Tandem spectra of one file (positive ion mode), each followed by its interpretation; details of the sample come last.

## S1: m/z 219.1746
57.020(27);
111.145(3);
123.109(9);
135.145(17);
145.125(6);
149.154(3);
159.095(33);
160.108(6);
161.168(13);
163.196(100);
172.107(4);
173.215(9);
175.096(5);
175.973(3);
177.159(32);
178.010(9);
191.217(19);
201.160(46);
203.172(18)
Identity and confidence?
Tentative composition C15H23O+. A better scan would help confirm this. Elutes at 12.4 min.

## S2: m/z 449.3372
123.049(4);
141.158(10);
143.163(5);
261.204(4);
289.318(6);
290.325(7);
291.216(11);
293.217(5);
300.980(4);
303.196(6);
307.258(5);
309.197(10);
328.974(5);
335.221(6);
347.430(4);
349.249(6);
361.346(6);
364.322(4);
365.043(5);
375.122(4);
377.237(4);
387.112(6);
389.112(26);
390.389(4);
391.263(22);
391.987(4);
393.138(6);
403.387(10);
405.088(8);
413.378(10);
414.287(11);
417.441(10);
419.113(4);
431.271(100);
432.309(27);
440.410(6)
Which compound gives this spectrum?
Tentative composition C26H45N2O4+. A better scan would help confirm this. Elutes at 12.1 min.

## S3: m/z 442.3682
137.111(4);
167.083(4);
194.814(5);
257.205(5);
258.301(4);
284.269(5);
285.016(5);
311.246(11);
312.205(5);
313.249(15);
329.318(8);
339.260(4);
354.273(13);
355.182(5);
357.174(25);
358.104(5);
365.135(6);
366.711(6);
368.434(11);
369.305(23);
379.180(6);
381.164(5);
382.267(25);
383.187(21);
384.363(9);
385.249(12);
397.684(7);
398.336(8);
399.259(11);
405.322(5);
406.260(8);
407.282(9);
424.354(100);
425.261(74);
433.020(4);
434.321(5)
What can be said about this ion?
Tentative composition C29H48NO2+. Elutes at 12.4 min.

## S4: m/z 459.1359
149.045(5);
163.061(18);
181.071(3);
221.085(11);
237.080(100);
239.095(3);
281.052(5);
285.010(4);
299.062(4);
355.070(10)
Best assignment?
By mass alone: 163.061 C6H11O5+. Often a marker: 163.061 (hexose oxonium); isomers are possible. Ranked ion formulas (unconfirmed): C17H31O10S2+ 0.11. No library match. Elutes at 12.1 min.

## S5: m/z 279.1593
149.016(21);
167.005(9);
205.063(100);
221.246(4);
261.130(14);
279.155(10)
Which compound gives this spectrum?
Composition C16H23O4+; not identified further. A better scan would help confirm this. Some main peaks are unassigned, so the spectrum may be mixed. Elutes at 12.2 min.

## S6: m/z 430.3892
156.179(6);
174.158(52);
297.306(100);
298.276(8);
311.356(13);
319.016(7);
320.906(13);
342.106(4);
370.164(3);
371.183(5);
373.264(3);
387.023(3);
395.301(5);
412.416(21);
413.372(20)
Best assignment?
Composition C25H52NO4+; not identified further. A better scan would help confirm this. Elutes at 12.4 min.

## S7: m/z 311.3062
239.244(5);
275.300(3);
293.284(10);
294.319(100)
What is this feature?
Composition C19H39N2O+; not identified further. A better scan would help confirm this. Some main peaks are unassigned, so the spectrum may be mixed. Elutes at 11.8 min.

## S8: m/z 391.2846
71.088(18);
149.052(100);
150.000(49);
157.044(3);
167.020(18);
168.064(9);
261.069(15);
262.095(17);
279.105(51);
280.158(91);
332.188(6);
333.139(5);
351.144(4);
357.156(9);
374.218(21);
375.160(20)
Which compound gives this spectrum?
Tentative composition C24H39O4+. A better scan would help confirm this. Some main peaks are unassigned, so the spectrum may be mixed. Elutes at 12.4 min.

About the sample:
Acquired on: LTQ Velos ETD
Method: LC-MS/MS lipidomics, positive mode
Run type: pooled QC
Study: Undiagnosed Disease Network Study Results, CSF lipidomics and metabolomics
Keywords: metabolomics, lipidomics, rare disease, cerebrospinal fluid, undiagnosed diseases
